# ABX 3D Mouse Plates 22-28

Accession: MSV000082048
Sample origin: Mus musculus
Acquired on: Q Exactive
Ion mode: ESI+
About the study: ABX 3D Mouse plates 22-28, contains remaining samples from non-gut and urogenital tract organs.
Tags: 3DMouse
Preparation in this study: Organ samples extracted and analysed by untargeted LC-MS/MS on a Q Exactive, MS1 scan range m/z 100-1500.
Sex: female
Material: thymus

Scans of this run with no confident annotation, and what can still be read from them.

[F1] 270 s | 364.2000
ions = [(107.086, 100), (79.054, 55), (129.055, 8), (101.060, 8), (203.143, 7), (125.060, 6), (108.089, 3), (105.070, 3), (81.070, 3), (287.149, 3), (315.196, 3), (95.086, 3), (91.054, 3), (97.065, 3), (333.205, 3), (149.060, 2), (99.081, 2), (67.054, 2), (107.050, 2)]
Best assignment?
Small ions: 129.055 C6H9O3+, 125.060 C7H9O2+, 107.086 C8H11+, 101.060 C5H9O2+, 79.054 C6H7+.

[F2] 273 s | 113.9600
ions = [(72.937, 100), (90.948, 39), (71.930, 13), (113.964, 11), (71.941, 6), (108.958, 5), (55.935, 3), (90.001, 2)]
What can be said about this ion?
Reads as inorganic or metal-containing ion. (p = 0.80)

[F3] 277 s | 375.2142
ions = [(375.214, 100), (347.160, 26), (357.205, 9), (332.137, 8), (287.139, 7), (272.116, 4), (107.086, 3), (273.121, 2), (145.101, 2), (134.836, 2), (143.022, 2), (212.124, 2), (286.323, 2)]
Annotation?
Composition C20H32NaO5+; not identified further.

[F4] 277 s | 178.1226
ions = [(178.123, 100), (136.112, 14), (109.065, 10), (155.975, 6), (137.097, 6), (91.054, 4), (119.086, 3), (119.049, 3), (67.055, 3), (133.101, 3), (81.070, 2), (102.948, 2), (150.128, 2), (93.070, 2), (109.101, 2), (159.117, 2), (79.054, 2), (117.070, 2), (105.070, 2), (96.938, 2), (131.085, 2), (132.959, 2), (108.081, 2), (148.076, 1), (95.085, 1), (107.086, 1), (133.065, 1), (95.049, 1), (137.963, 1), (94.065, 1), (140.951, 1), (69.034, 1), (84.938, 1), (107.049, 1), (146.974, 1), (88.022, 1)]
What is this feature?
Best ion formula, uncertain: C11H16NO+. (p = 0.69).
Peak formulas, by exact mass: 178.123 precursor | 150.128 C10H16N+ loss of CO | 148.076 C9H10NO+ loss of C2H6 | 137.097 C9H13O+ loss of C2H3N | 136.112 C9H14N+ loss of C2H2O | 133.101 C10H13+ loss of CH3NO | 133.065 C9H9O+ loss of C2H7N | 131.085 C10H11+ loss of CH5NO | 119.086 C9H11+ loss of C2H5NO | 119.049 C8H7O+ loss of C3H9N | 117.070 C9H9+ loss of C2H7NO | 109.101 C8H13+ loss of C3H3NO | 109.065 C7H9O+ loss of C4H7N | 108.081 C7H10N+ loss of C4H6O | 107.086 C8H11+ loss of C3H5NO | 107.049 C7H7O+ loss of C4H9N | 105.070 C8H9+ loss of C3H7NO | 95.085 C7H11+ loss of C4H5NO | 95.049 C6H7O+ loss of C5H9N | 94.065 C6H8N+ loss of C5H8O | 93.070 C7H9+ loss of C4H7NO | 91.054 C7H7+ loss of C4H9NO | 81.070 C6H9+ loss of C5H7NO | 79.054 C6H7+ loss of C5H9NO | 69.034 C4H5O+ | 67.055 C5H7+

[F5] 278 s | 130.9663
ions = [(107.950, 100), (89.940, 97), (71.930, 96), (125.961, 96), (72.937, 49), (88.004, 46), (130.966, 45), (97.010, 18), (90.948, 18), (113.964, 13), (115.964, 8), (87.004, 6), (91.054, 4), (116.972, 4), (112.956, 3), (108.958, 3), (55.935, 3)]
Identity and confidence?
Reads as inorganic or metal-containing ion. (p = 0.80)

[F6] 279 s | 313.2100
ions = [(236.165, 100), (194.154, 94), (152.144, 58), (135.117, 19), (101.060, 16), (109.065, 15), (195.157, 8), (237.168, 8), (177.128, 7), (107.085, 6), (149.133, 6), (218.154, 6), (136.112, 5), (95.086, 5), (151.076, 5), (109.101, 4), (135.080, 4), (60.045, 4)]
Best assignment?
Small ions: 109.065 C7H9O+, 107.085 C8H11+, 101.060 C5H9O2+.

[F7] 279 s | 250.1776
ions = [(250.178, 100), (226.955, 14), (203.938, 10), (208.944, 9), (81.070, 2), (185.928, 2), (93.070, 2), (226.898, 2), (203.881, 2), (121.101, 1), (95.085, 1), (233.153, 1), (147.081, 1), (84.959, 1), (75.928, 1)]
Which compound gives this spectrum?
Composition C13H25NNaO2+; not identified further. Another ion of the same compound would help confirm this.

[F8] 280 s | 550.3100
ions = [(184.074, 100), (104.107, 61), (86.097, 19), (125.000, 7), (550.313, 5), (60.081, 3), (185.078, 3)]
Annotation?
Small ions: 104.107 C5H14NO+, 86.097 C5H12N+. Commonly read as 104.107 (choline), though other structures fit.

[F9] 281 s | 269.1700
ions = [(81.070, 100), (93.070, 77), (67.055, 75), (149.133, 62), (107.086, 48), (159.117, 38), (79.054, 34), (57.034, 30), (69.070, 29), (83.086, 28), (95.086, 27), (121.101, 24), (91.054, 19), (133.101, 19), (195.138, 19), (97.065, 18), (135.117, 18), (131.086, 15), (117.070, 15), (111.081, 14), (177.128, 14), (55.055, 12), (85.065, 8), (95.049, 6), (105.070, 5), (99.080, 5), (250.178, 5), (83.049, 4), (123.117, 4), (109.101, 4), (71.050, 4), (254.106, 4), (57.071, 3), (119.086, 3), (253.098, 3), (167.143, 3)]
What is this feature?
Small ions: 149.133 C11H17+, 135.117 C10H15+, 133.101 C10H13+, 121.101 C9H13+, 111.081 C7H11O+, 107.086 C8H11+, 105.070 C8H9+, 97.065 C6H9O+, 95.086 C7H11+, 95.049 C6H7O+, 93.070 C7H9+, 91.054 C7H7+, 85.065 C5H9O+, 83.086 C6H11+, 81.070 C6H9+, 79.054 C6H7+, 69.070 C5H9+, 67.055 C5H7+, 57.034 C3H5O+, 55.055 C4H7+. Commonly read as 91.054 (benzyl or tropylium), though other structures fit.

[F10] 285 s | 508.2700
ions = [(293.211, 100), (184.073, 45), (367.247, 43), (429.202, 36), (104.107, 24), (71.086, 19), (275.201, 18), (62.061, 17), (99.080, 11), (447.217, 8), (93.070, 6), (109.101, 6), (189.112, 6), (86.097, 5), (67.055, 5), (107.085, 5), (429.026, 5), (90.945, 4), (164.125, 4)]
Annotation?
Ranked ion formulas (unconfirmed): C30H38NO6+, score 0.79. If C30H38NO6+: peaks explained: 447.217 C28H31O5+, 293.211 C18H29O3+, 275.201 C18H27O2+, 189.112 C9H17O4+, 109.101 C8H13+, 107.085 C8H11+, 104.107 C5H14NO+, 99.080 C6H11O+, 93.070 C7H9+, 86.097 C5H12N+, 71.086 C5H11+, 67.055 C5H7+, 62.061 C2H8NO+.

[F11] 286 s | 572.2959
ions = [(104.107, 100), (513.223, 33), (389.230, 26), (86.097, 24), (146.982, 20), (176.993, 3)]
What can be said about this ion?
Best ion formula, uncertain: C26H48NNaO9P+. (p = 0.56).
Peak formulas, by exact mass: 513.223 C23H39NaO9P+ loss of C3H9N | 146.982 C2H5NaO4P+ | 104.107 C5H14NO+ | 86.097 C5H12N+

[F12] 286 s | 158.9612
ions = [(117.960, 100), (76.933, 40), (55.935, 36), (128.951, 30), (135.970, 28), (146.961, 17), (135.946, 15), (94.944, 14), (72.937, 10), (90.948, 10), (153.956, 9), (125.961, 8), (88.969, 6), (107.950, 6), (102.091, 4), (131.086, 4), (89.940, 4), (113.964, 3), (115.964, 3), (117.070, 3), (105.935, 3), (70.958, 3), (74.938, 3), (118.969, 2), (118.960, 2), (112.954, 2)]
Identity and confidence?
Reads as inorganic or metal-containing ion. (p = 0.80)

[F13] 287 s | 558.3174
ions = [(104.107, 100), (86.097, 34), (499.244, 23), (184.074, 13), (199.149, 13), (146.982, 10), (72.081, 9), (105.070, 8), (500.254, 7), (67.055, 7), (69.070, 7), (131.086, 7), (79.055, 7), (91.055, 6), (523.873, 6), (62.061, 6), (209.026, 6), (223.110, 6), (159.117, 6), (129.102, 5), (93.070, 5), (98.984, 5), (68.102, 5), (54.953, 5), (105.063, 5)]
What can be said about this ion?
C26H50NNaO8P+; most likely C26H50NO8P as [M+Na]+. No structure assigned. Likely class: Glycerophospholipids. A better scan would help confirm this. (p = 0.90).
Peak formulas, by exact mass: 499.244 C23H41NaO8P+ loss of C3H9N | 199.149 C15H19+ | 159.117 C12H15+ | 146.982 C2H5NaO4P+ | 131.086 C10H11+ | 105.070 C8H9+ | 104.107 C5H14NO+ | 93.070 C7H9+ | 91.055 C7H7+ | 86.097 C5H12N+ | 79.055 C6H7+ | 72.081 C4H10N+ | 69.070 C5H9+ | 67.055 C5H7+ | 62.061 C2H8NO+

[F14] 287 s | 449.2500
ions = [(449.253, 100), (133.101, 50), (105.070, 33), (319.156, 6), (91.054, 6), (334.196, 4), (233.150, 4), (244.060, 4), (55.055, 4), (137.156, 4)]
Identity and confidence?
Best ion formula, uncertain: C23H38NaO7+. A better scan would help confirm this. (p = 0.63).
Peak formulas, by exact mass: 449.253 precursor | 133.101 C10H13+ | 105.070 C8H9+ | 91.054 C7H7+ | 55.055 C4H7+

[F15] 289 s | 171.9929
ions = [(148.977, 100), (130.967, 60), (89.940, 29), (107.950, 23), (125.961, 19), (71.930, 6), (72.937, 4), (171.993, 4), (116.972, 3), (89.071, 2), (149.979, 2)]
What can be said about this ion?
Reads as inorganic or metal-containing ion. (p = 0.80)

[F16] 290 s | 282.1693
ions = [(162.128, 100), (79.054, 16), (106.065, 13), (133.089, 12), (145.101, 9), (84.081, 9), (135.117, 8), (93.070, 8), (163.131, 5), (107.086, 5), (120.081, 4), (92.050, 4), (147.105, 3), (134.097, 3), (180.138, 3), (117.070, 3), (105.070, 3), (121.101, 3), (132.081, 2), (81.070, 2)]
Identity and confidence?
C15H24NO4+; most likely C15H23NO4 as [M+H]+. No structure assigned. Likely class: Carboxylic acids and derivatives. (p = 0.86).
Peak formulas, by exact mass: 162.128 C11H16N+ | 145.101 C11H13+ | 135.117 C10H15+ | 120.081 C8H10N+ | 107.086 C8H11+ | 106.065 C7H8N+ | 93.070 C7H9+ | 84.081 C5H10N+ | 79.054 C6H7+
